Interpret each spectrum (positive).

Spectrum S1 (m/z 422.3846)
strong (>20%): 89.0599; 133.0862; 195.1231 [C8H19O5+]; 405.3581 [C23H49O5+]
weak (<20%): 85.1014 [C6H13+]; 177.1125; 107.0705 [C4H11O3+]; 151.0967 [C6H15O4+]; 83.0857; 97.1013; 87.0442
-> [M+NH4]+ of C23H48O5; a weak lead is 2-[2-[2-(2-pentadecoxyethoxy)ethoxy]ethoxy]ethanol, CCCCCCCCCCCCCCCOCCOCCOCCOCCO or something close to it. Observed at 697 s.
Structure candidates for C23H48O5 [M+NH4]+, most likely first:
- 2-[2-[2-(2-pentadecoxyethoxy)ethoxy]ethoxy]ethanol, CCCCCCCCCCCCCCCOCCOCCOCCOCCO 52%
- not listed 48%

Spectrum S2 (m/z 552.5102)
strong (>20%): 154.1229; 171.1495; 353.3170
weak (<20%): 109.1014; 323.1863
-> Fragments with one fitting formula: 171.1495 C9H19N2O+, 154.1229 C9H16NO+, 109.1014 C8H13+. Candidate ion formulas, none certain: C33H66N3O3+ (score 0.23, explains 93%). Observed at 696 s.

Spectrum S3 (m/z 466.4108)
strong (>20%): 89.0599; 133.0861; 239.1495 [C10H23O6+]; 449.3841 [C25H53O6+]
weak (<20%): 85.1014 [C6H13+]; 177.1126; 97.1014 [C7H13+]; 107.0707 [C4H11O3+]; 83.0859 [C6H11+]; 151.0968 [C6H15O4+]; 165.0552; 95.0859; 195.1217; 93.0700; 355.3992; 117.0916
-> [M+NH4]+ of C25H52O6; a weak lead is CCCCCCCCCCCCCCCOCCOCCOCCOCCOCCO or something close to it. Observed at 697 s.
Structure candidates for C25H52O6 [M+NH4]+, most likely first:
- CCCCCCCCCCCCCCCOCCOCCOCCOCCOCCO 53%
- not listed 47%

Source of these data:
Source given for the study: environmental samples
Instrument: Q Exactive
Study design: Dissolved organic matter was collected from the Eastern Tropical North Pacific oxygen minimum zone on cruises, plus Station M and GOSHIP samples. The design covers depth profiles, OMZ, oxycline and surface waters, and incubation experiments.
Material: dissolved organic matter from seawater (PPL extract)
Extract: solid phase extraction (PPL), methanol
Method: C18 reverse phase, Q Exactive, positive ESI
Project: Lab ETNP 2017 and 2018
